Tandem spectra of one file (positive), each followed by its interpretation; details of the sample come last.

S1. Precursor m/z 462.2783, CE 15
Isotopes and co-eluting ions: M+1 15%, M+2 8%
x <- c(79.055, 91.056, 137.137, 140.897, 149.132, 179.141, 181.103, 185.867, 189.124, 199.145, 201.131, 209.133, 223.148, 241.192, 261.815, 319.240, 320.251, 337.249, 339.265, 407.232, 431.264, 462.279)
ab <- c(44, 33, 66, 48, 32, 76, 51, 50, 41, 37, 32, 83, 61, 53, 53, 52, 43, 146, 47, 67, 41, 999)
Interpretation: Unassigned. RT = 7.4 min

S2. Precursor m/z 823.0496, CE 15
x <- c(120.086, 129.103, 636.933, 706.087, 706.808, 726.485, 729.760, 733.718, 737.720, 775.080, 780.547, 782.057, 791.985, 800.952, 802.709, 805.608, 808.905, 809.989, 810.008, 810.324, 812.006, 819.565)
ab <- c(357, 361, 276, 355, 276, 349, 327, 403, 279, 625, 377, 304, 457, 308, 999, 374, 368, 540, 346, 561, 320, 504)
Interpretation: Unknown. The spectrum may be mixed. RT = 7.4 min

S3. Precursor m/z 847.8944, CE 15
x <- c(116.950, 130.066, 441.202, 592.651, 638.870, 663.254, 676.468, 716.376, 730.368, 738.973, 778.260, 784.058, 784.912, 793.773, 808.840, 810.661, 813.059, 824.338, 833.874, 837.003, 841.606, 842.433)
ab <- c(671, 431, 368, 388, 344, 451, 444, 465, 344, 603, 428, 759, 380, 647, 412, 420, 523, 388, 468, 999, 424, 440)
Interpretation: No confident match or formula. The spectrum may be mixed. RT = 7.5 min

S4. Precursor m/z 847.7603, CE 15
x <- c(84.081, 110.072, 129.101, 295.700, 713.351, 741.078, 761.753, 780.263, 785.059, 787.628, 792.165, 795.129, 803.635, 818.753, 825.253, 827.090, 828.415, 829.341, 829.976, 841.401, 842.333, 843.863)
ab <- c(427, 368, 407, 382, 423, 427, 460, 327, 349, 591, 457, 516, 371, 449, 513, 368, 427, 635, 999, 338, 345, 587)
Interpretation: Unassigned. The spectrum may be mixed. RT = 7.6 min

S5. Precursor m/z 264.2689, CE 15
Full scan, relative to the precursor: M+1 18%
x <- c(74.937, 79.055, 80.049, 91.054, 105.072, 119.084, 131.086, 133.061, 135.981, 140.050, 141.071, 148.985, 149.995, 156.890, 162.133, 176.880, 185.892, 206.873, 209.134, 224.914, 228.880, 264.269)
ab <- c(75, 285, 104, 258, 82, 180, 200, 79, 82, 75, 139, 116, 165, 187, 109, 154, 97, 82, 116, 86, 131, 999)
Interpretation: Formula candidates: C18H34N+ (score 0.28, explains 30%). RT = 8.3 min

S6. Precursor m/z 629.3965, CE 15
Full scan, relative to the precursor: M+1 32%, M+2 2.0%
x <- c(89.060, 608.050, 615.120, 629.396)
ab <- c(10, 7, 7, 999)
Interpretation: Reads as multiply charged ion. This ion alone may not settle the call. Estimated probability 0.90. RT = 8.6 min

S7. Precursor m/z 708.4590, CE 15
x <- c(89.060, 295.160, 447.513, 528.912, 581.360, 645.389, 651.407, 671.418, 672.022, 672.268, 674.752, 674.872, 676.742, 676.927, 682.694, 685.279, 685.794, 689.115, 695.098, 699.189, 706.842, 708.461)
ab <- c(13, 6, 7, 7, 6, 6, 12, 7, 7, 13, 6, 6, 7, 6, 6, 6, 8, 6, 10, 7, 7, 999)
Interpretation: Reads as multiply charged ion. This ion alone may not settle the call. Estimated probability 0.90. The spectrum may be mixed. RT = 9.4 min

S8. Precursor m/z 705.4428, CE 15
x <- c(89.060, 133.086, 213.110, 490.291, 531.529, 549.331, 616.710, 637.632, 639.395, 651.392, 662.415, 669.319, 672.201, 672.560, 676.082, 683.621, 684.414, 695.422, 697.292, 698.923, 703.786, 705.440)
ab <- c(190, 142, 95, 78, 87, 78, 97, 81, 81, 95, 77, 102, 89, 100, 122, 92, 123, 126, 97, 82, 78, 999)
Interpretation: Reads as multiply charged ion. This ion alone may not settle the call. Estimated probability 0.90. The spectrum may be mixed. RT = 9.6 min

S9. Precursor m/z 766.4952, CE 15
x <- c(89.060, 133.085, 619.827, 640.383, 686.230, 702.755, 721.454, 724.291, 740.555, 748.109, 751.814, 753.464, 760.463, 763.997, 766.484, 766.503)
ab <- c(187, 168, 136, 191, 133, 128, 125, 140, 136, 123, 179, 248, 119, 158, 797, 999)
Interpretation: Reads as multiply charged ion. This ion alone may not settle the call. Estimated probability 0.90. The spectrum may be mixed. RT = 9.8 min

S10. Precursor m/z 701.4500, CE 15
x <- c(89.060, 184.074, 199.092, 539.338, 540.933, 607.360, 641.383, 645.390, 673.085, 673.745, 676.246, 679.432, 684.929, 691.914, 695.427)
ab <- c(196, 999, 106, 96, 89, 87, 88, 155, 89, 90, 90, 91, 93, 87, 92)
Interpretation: No annotation. The spectrum may be mixed. RT = 9.8 min

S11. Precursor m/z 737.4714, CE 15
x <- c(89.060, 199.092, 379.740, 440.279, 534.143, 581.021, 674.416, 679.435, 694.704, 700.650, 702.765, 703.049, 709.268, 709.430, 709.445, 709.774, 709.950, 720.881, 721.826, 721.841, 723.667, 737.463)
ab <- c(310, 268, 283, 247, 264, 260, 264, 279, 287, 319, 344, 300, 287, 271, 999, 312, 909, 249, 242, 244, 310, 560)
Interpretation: Losses from the precursor: C2H4 to 709.445. The spectrum may be mixed. RT = 10.2 min

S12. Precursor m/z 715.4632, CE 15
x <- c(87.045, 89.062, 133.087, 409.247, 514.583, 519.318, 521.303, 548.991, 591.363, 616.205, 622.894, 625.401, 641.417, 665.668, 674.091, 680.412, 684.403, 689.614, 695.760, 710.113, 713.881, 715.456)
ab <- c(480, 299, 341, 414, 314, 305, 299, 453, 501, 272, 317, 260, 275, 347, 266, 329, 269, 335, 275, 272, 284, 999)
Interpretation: Reads as multiply charged ion. This ion alone may not settle the call. Estimated probability 0.90. The spectrum may be mixed. RT = 10.2 min

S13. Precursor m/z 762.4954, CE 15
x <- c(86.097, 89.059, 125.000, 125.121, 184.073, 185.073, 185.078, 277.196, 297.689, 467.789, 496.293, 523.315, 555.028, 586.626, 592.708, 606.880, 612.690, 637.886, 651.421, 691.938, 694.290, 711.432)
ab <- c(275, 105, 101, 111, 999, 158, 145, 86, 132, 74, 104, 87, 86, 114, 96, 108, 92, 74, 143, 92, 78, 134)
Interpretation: Unknown. The spectrum may be mixed. RT = 12.7 min

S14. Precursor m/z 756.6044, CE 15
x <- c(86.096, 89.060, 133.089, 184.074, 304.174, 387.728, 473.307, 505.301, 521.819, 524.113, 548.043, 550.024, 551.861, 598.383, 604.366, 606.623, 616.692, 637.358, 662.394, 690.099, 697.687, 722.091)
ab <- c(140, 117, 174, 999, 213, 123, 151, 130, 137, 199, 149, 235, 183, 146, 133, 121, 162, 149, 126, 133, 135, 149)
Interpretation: No annotation. The spectrum may be mixed. RT = 12.9 min

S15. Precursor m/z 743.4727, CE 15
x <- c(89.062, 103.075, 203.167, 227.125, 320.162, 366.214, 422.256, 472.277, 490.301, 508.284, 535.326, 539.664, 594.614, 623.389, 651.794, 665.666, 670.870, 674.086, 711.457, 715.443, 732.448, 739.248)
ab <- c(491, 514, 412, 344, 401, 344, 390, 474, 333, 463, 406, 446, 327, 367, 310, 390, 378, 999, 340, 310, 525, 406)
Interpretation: Losses from the precursor: C2H4 to 715.443. The spectrum may be mixed. RT = 13.2 min

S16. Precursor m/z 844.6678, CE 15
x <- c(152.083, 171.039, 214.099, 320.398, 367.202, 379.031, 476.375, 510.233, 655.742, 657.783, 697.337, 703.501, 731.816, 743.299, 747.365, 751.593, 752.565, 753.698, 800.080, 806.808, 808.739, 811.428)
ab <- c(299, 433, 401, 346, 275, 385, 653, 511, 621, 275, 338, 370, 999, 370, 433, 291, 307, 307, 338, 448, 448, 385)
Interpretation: Not annotated. The spectrum may be mixed. RT = 13.6 min

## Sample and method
Instrument: Waters SYNAPT G2-S
